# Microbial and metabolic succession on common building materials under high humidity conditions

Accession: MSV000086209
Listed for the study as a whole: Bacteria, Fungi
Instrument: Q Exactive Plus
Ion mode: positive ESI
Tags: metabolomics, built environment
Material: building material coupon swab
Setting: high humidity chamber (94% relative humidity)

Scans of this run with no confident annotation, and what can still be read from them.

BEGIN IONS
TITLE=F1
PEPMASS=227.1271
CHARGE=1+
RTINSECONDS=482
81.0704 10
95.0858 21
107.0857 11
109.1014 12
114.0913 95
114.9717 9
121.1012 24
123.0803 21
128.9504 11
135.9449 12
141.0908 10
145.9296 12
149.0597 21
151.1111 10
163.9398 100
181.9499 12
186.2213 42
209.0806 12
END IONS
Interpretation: Ion C12H19O4+, likely [M+H]+ of C12H18O4; structure open. Some main peaks are unassigned, so the spectrum may be mixed.

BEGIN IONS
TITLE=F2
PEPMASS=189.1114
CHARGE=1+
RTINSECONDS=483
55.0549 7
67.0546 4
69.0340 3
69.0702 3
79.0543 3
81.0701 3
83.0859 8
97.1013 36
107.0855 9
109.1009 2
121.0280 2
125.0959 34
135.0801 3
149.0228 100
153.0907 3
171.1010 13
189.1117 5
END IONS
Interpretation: [M+H]+ of C9H16O4; best candidate, uncertain: Azelaic acid, O=C(O)CCCCCCCC(=O)O. Some main peaks are unassigned, so the spectrum may be mixed.

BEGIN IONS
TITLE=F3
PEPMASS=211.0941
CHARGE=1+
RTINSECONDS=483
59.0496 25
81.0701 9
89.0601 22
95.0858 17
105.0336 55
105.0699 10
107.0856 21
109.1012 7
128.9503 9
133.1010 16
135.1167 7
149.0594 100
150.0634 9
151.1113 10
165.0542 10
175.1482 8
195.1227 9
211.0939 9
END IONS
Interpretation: [M+H]+ of C11H14O4; best candidate, uncertain: 2-(2-Hydroxyethoxy)ethyl benzoate, O=C(OCCOCCO)c1ccccc1. Class: Benzene and substituted derivatives.
Chance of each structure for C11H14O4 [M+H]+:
- 2-(2-Hydroxyethoxy)ethyl benzoate, O=C(OCCOCCO)c1ccccc1 (64%)
- none of these (36%)
Assigned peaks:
- 59.0496 C3H7O+
- 81.0701 C6H9+
- 89.0601 C4H9O2+
- 95.0858 C7H11+
- 105.0336 C7H5O+
- 105.0699 C8H9+
- 107.0856 C8H11+
- 109.1012 C8H13+
- 133.1010 C10H13+ (loss of CH2O4)
- 149.0594 C9H9O2+ (loss of C2H6O2)
- 165.0542 C9H9O3+ (loss of C2H6O)
- 211.0939 precursor

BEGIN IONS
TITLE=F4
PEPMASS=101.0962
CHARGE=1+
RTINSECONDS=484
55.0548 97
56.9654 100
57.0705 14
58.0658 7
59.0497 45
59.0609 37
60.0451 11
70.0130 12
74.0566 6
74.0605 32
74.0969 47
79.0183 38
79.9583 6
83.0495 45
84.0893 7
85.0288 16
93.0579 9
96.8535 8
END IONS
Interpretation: Tentative composition C6H13O+. This scan alone may not settle the call. Some main peaks are unassigned, so the spectrum may be mixed.

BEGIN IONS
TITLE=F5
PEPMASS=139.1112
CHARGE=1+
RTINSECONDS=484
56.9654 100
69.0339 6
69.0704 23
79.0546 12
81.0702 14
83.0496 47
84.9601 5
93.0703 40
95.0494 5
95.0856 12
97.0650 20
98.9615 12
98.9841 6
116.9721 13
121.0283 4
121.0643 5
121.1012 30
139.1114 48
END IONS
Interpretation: The ion is C9H15O+.
Assigned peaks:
- 69.0339 C4H5O+ (loss of C5H10)
- 69.0704 C5H9+ (loss of C4H6O)
- 79.0546 C6H7+ (loss of C3H8O)
- 81.0702 C6H9+ (loss of C3H6O)
- 83.0496 C5H7O+ (loss of C4H8)
- 93.0703 C7H9+ (loss of C2H6O)
- 95.0494 C6H7O+ (loss of C3H8)
- 95.0856 C7H11+ (loss of C2H4O)
- 97.0650 C6H9O+ (loss of C3H6)
- 121.1012 C9H13+ (loss of H2O)
- 139.1114 precursor

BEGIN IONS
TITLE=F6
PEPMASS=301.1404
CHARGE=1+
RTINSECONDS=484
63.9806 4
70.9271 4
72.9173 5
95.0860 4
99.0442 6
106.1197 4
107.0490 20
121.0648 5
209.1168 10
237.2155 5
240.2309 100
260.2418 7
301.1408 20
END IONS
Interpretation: Tentative composition C16H22NaO4+. This scan alone may not settle the call. Some main peaks are unassigned, so the spectrum may be mixed.

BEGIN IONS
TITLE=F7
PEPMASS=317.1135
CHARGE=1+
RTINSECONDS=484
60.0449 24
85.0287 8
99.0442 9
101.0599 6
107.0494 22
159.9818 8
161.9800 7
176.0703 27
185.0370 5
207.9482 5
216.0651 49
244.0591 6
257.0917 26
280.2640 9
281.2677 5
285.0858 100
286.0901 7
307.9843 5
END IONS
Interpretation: Neutral losses: C2H4O2 to 257.0917. By mass alone: 107.0494 C7H7O+, 85.0287 C4H5O2+, 60.0449 C2H6NO+.

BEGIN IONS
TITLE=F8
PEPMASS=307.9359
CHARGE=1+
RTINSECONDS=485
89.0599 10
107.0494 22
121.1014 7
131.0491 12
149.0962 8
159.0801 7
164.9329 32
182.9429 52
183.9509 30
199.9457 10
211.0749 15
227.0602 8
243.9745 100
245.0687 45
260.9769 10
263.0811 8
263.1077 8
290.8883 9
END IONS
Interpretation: Reads as inorganic or metal-containing ion.

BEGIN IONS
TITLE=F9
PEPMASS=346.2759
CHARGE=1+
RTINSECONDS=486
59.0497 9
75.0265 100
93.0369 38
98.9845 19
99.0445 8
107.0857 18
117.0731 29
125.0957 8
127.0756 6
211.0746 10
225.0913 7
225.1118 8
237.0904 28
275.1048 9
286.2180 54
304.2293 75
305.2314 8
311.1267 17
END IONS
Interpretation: Formula candidates: C19H40NO2S+ (score 0.09, explains 67%). Neutral losses: C3H6 to 304.2293. By mass alone: 127.0756 C7H11O2+, 107.0857 C8H11+, 99.0445 C5H7O2+, 59.0497 C3H7O+.

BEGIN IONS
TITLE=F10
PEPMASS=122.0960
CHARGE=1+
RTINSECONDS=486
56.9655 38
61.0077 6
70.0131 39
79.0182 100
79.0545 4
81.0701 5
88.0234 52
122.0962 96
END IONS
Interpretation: The ion is C8H12N+. This scan alone may not settle the call. Some main peaks are unassigned, so the spectrum may be mixed.

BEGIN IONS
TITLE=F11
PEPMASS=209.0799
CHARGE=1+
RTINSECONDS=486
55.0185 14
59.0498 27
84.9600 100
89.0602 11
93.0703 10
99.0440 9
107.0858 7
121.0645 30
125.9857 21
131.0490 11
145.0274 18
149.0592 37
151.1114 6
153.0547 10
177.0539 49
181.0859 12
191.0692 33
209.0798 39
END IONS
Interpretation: The ion is C11H13O4+.
Chance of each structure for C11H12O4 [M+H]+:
- Sinapaldehyde, COc1cc(C=CC=O)cc(OC)c1O (19%)
- Methyl ferulate, COC(=O)C=Cc1ccc(O)c(OC)c1 (6%)
- none of these (75%)
Assigned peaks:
- 55.0185 C3H3O+
- 59.0498 C3H7O+
- 89.0602 C4H9O2+
- 93.0703 C7H9+
- 99.0440 C5H7O2+
- 107.0858 C8H11+
- 121.0645 C8H9O+ (loss of C3H4O3)
- 131.0490 C9H7O+ (loss of C2H6O3)
- 145.0274 C9H5O2+ (loss of C2H8O2)
- 149.0592 C9H9O2+ (loss of C2H4O2)
- 153.0547 C8H9O3+ (loss of C3H4O)
- 177.0539 C10H9O3+ (loss of CH4O)
- 181.0859 C10H13O3+ (loss of CO)
- 191.0692 C11H11O3+ (loss of H2O)
- 209.0798 precursor

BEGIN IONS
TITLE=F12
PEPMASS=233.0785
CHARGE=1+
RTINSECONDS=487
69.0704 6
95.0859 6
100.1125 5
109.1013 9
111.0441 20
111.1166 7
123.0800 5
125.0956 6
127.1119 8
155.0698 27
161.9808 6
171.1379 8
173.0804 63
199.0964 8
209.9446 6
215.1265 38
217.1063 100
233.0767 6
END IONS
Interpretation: Tentative composition C13H13O4+. This scan alone may not settle the call. Some main peaks are unassigned, so the spectrum may be mixed.

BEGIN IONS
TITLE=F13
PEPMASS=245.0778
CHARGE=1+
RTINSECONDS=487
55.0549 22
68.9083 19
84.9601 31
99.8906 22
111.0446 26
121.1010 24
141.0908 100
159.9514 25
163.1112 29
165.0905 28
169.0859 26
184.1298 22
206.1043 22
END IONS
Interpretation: Ion C12H14NaO4+, likely [M+Na]+ of C12H14O4; structure open. This scan alone may not settle the call.
Assigned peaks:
- 55.0549 C4H7+
- 111.0446 C6H7O2+
- 121.1010 C9H13+
- 141.0908 C8H13O2+
- 165.0905 C10H13O2+ (loss of C2HNaO2)
- 169.0859 C9H13O3+ (loss of C3HNaO)

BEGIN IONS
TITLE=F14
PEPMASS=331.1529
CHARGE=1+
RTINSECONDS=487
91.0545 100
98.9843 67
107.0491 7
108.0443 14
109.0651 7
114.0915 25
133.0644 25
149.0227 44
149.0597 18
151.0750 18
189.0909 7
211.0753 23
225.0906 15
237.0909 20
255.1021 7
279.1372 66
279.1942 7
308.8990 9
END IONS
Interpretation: Tentative composition C19H23O5+.
Assigned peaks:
- 91.0545 C7H7+
- 107.0491 C7H7O+
- 109.0651 C7H9O+
- 133.0644 C9H9O+
- 149.0227 C8H5O3+
- 149.0597 C9H9O2+
- 151.0750 C9H11O2+
- 189.0909 C12H13O2+
- 211.0753 C14H11O2+
- 225.0906 C15H13O2+
- 237.0909 C16H13O2+ (loss of C3H10O3)
- 255.1021 C16H15O3+ (loss of C3H8O2)

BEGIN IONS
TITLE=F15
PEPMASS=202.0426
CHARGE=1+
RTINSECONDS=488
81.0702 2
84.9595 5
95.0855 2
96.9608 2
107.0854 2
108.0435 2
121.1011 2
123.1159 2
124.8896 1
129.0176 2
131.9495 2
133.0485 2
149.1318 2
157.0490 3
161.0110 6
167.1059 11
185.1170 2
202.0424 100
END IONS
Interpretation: No confident match or formula.

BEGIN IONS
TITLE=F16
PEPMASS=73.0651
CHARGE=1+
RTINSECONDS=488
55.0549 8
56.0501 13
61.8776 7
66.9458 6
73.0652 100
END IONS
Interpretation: Tentative composition C4H9O+. Possibly formed in the source.

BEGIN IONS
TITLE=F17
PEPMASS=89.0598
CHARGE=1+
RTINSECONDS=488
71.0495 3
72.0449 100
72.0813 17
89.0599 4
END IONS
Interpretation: Tentative composition C4H9O2+. Some main peaks are unassigned, so the spectrum may be mixed.

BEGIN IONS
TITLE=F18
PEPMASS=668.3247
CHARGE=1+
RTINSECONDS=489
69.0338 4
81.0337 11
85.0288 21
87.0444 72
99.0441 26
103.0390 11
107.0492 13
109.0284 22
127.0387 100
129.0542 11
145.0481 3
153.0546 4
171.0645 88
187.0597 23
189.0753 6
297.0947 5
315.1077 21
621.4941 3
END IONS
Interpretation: Tentative composition C33H50NO13+.
Assigned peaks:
- 69.0338 C4H5O+
- 81.0337 C5H5O+
- 85.0288 C4H5O2+
- 87.0444 C4H7O2+
- 99.0441 C5H7O2+
- 103.0390 C4H7O3+
- 107.0492 C7H7O+
- 109.0284 C6H5O2+
- 127.0387 C6H7O3+
- 129.0542 C6H9O3+
- 171.0645 C8H11O4+
- 187.0597 C8H11O5+
- 189.0753 C8H13O5+
- 297.0947 C14H17O7+
- 315.1077 C14H19O8+

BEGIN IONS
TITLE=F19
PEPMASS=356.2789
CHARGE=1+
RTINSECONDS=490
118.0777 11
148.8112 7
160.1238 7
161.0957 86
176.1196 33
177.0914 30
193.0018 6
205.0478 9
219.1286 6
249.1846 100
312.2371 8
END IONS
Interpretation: Tentative composition C20H38NO4+.
Assigned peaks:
- 118.0777 C9H10+•
- 161.0957 C11H13O+
- 176.1196 C12H16O+•
- 177.0914 C11H13O2+

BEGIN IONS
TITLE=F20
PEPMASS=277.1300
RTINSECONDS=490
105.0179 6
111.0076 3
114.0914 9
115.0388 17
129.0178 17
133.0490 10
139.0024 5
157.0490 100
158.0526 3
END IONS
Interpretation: By mass alone: 115.0388 C5H7O3+.

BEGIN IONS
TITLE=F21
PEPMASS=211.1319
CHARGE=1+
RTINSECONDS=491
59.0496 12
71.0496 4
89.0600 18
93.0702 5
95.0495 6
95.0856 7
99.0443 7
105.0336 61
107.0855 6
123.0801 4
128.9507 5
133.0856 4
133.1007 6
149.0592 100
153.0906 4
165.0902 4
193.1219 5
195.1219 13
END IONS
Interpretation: Ion C12H19O3+, likely [M+H]+ of C12H18O3; structure open.
Assigned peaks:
- 59.0496 C3H7O+
- 71.0496 C4H7O+
- 93.0702 C7H9+
- 95.0495 C6H7O+
- 95.0856 C7H11+
- 99.0443 C5H7O2+
- 105.0336 C7H5O+
- 107.0855 C8H11+
- 123.0801 C8H11O+ (loss of C4H8O2)
- 133.1007 C10H13+ (loss of C2H6O3)
- 149.0592 C9H9O2+ (loss of C3H10O)
- 153.0906 C9H13O2+ (loss of C3H6O)
- 165.0902 C10H13O2+ (loss of C2H6O)
- 193.1219 C12H17O2+ (loss of H2O)

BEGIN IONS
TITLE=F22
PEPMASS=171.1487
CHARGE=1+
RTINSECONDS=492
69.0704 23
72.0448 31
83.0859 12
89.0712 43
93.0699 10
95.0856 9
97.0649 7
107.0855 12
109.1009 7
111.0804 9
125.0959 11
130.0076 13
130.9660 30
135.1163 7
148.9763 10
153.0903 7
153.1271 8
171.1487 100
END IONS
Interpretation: [M+H]+ of C9H18N2O; a weak lead is 3-Cyclohexyl-1,1-dimethylurea, CN(C)C(=O)NC1CCCCC1 or something close to it.
Chance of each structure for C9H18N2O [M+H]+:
- 3-Cyclohexyl-1,1-dimethylurea, CN(C)C(=O)NC1CCCCC1 (41%)
- none of these (59%)
Assigned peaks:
- 69.0704 C5H9+
- 72.0448 C3H6NO+ (loss of C6H13N)
- 83.0859 C6H11+ (loss of C3H8N2O)
- 89.0712 C3H9N2O+ (loss of C6H10)
- 93.0699 C7H9+ (loss of C2H10N2O)
- 95.0856 C7H11+ (loss of C2H8N2O)
- 97.0649 C6H9O+ (loss of C3H10N2)
- 107.0855 C8H11+ (loss of CH8N2O)
- 109.1009 C8H13+ (loss of CH6N2O)
- 111.0804 C7H11O+ (loss of C2H8N2)
- 125.0959 C8H13O+ (loss of CH6N2)
- 171.1487 precursor

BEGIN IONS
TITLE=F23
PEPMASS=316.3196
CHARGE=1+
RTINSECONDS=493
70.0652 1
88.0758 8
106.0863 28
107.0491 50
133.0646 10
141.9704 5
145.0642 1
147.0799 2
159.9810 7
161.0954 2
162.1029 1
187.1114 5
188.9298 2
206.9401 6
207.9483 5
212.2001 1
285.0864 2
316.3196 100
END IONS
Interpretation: The ion is C19H42NO2+.

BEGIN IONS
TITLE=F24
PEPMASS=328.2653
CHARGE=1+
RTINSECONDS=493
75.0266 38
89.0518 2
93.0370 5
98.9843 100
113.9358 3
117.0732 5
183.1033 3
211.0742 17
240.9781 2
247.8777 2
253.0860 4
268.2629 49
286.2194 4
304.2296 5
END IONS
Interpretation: Tentative composition C19H38NOS+. This ion alone may not settle the call. Some main peaks are unassigned, so the spectrum may be mixed.

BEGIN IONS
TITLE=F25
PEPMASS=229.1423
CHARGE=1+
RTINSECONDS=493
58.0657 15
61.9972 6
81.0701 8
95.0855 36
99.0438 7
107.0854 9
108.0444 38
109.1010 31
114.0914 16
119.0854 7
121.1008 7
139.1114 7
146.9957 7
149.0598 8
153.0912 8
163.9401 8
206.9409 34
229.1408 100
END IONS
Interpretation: By mass alone: 121.1008 C9H13+, 109.1010 C8H13+, 107.0854 C8H11+, 95.0855 C7H11+, 81.0701 C6H9+, 58.0657 C3H8N+.
